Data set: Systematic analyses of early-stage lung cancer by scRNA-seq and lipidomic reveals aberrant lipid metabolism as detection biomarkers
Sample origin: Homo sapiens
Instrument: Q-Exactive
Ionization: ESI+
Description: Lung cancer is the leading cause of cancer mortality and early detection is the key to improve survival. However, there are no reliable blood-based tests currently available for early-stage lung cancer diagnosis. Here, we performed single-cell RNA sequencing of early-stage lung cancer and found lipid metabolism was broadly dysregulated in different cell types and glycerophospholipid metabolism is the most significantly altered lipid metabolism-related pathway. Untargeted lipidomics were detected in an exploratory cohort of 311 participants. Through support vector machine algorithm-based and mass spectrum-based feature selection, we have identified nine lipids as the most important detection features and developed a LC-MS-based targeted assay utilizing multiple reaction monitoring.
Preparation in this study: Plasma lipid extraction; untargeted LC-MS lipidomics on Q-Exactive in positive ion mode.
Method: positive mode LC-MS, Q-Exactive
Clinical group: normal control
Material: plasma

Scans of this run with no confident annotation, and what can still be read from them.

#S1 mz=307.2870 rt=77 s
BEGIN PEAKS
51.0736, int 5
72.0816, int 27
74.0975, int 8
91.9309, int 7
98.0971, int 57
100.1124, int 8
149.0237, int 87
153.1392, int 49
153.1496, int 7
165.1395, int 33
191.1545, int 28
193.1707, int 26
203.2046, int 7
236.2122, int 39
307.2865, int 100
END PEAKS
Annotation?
Fragments with one fitting formula: 165.1395 C10H17N2+, 100.1124 C6H14N+, 98.0971 C6H12N+, 74.0975 C4H12N+, 72.0816 C4H10N+.

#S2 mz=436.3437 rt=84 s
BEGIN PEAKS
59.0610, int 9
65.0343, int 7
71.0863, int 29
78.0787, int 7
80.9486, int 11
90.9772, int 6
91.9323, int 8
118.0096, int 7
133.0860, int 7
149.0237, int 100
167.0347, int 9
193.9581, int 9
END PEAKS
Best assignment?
Composition C26H46NO4+; not identified further. A better scan would help confirm this. (p = 0.94).
Fragment ions: 167.0347 C8H7O4+; 149.0237 C8H5O3+; 71.0863 C5H11+

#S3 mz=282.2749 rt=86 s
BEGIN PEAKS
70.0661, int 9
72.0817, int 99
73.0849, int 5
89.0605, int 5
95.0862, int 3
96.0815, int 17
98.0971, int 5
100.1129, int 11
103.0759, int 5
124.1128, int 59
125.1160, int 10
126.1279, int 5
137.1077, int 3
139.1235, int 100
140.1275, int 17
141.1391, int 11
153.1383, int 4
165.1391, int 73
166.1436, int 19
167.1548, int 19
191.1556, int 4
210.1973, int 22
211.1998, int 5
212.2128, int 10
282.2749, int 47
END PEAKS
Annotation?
Fragments with one fitting formula: 72.0817 C4H10N+, 70.0661 C4H8N+.

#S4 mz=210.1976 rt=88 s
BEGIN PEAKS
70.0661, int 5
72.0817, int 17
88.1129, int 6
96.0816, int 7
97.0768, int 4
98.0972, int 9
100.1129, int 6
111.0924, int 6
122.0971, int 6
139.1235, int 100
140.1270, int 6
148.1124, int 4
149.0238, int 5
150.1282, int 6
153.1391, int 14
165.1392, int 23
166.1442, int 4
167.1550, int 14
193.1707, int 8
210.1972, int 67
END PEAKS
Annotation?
Likely formula C12H23N3 ([M+H]+, ion C12H24N3+). (p = 0.85).
Fragment ions: 210.1972 precursor; 193.1707 C12H21N2+ (NH3 lost); 167.1550 C10H19N2+ (C2H5N lost); 165.1392 C10H17N2+ (C2H7N lost); 153.1391 C9H17N2+ (C3H7N lost); 150.1282 C10H16N+ (C2H8N2 lost); 139.1235 C8H15N2+ (C4H9N lost); 122.0971 C8H12N+ (C4H12N2 lost); 111.0924 C6H11N2+ (C6H13N lost); 100.1129 C6H14N+; 98.0972 C6H12N+; 97.0768 C5H9N2+; 96.0816 C6H10N+; 88.1129 C5H14N+; 72.0817 C4H10N+; 70.0661 C4H8N+

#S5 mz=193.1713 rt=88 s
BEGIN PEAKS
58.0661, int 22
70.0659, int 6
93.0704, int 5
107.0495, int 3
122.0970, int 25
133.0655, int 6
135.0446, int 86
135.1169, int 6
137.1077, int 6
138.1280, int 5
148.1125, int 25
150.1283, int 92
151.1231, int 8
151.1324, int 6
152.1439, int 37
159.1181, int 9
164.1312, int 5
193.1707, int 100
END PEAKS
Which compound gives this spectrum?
Best ion formula, uncertain: C12H21N2+. (p = 0.69).
Fragment ions: 193.1707 precursor; 152.1439 C10H18N+ (C2H3N lost); 151.1231 C9H15N2+ (C3H6 lost); 150.1283 C10H16N+ (C2H5N lost); 148.1125 C10H14N+ (C2H7N lost); 138.1280 C9H16N+ (C3H5N lost); 137.1077 C8H13N2+ (C4H8 lost); 135.1169 C10H15+ (C2H6N2 lost); 122.0970 C8H12N+ (C4H9N lost); 93.0704 C7H9+; 70.0659 C4H8N+; 58.0661 C3H8N+

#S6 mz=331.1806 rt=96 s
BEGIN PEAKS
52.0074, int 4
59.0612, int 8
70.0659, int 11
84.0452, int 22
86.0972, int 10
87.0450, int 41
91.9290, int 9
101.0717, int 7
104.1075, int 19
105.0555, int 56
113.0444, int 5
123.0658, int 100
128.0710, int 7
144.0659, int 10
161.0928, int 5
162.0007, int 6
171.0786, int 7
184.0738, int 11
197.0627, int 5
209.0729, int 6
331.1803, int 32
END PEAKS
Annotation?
Fragments with one fitting formula: 161.0928 C6H13N2O3+, 105.0555 C4H9O3+, 104.1075 C5H14NO+, 101.0717 C4H9N2O+, 87.0450 C4H7O2+, 86.0972 C5H12N+, 84.0452 C4H6NO+, 70.0659 C4H8N+, 59.0612 C2H7N2+. Commonly read as 104.1075 (choline), 84.0452 (glutamate or glutamine fragment), though other structures fit.

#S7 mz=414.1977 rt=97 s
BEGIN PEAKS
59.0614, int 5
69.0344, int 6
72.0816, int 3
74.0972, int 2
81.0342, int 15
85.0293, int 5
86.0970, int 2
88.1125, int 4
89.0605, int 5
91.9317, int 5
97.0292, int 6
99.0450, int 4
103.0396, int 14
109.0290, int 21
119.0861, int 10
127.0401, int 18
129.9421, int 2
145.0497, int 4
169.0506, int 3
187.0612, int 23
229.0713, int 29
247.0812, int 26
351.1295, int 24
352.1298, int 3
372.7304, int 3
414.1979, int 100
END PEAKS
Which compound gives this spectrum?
Best ion formula, uncertain: C16H32NO11+. (p = 0.52).
Fragment ions: 414.1979 precursor; 351.1295 C14H23O10+ (C2H9NO lost); 187.0612 C8H11O5+; 169.0506 C8H9O4+; 145.0497 C6H9O4+; 127.0401 C6H7O3+; 119.0861 C9H11+; 109.0290 C6H5O2+; 103.0396 C4H7O3+; 99.0450 C5H7O2+; 97.0292 C5H5O2+; 89.0605 C4H9O2+; 88.1125 C5H14N+; 86.0970 C5H12N+; 85.0293 C4H5O2+; 81.0342 C5H5O+; 74.0972 C4H12N+; 72.0816 C4H10N+; 69.0344 C4H5O+

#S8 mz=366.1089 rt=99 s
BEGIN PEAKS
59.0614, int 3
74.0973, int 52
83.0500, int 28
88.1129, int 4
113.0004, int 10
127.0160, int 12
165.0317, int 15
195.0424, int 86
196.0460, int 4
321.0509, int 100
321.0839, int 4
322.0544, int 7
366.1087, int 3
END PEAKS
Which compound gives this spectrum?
Neutral losses: C2H7N to 321.0509. Fragments with one fitting formula: 74.0973 C4H12N+.

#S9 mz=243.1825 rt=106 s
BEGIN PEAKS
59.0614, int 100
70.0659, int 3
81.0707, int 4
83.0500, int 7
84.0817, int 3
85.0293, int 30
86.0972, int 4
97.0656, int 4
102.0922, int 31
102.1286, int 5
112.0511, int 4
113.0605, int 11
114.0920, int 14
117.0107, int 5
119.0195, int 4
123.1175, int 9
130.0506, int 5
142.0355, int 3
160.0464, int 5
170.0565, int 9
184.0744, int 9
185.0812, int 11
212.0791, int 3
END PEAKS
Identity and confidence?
Fragments with one fitting formula: 123.1175 C9H15+, 102.1286 C6H16N+, 59.0614 C2H7N2+. Candidate ion formulas, none certain: C11H23N4O2+ (73% of fragment height).

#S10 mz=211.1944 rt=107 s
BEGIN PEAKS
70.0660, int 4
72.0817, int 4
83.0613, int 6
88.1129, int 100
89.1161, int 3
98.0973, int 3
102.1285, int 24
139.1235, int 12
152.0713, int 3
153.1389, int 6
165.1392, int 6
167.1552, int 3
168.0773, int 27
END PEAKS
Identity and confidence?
Fragments with one fitting formula: 102.1285 C6H16N+, 88.1129 C5H14N+, 83.0613 C4H7N2+.

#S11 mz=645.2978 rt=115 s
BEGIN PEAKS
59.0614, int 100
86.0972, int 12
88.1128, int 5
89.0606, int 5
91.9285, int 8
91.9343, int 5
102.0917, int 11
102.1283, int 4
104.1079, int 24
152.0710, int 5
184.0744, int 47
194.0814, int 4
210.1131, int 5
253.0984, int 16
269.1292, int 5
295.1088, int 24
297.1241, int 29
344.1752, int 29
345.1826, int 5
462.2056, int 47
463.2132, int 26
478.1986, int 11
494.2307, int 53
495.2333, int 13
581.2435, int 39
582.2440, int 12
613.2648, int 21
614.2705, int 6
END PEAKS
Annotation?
Fragments with one fitting formula: 104.1079 C5H14NO+, 88.1128 C5H14N+, 86.0972 C5H12N+, 59.0614 C2H7N2+. Commonly read as 104.1079 (choline), though other structures fit.

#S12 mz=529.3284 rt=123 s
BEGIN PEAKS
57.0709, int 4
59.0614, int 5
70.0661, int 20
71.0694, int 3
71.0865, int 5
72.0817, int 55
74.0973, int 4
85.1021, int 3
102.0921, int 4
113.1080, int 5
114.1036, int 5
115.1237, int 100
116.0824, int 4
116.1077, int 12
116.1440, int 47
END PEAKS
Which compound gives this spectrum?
Fragments with one fitting formula: 116.1440 C7H18N+, 115.1237 C6H15N2+, 72.0817 C4H10N+, 70.0661 C4H8N+, 59.0614 C2H7N2+. Commonly read as 70.0661 (proline immonium), though other structures fit. Candidate ion formulas, none certain: C30H45N2O6+ (94% of fragment height).

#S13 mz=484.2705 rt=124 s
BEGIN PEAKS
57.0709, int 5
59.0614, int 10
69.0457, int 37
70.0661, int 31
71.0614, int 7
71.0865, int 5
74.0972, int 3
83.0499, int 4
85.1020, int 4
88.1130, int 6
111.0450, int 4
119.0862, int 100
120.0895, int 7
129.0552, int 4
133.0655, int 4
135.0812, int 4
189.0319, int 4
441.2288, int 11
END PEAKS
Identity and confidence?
Fragments with one fitting formula: 119.0862 C9H11+, 88.1130 C5H14N+, 71.0614 C3H7N2+, 70.0661 C4H8N+, 69.0457 C3H5N2+, 59.0614 C2H7N2+. Commonly read as 70.0661 (proline immonium), though other structures fit.

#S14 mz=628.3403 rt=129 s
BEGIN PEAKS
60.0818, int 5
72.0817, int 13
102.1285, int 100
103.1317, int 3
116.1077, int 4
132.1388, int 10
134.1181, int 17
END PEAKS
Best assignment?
Fragments with one fitting formula: 134.1181 C6H16NO2+, 132.1388 C7H18NO+, 102.1285 C6H16N+, 72.0817 C4H10N+, 60.0818 C3H10N+. Candidate ion formulas, none certain: C35H51NO7P+ (83% of fragment height).

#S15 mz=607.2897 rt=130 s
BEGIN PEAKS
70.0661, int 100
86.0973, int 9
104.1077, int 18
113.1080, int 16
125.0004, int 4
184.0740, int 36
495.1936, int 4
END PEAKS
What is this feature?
Fragments with one fitting formula: 113.1080 C6H13N2+, 104.1077 C5H14NO+, 86.0973 C5H12N+, 70.0661 C4H8N+. Commonly read as 104.1077 (choline), 70.0661 (proline immonium), though other structures fit.
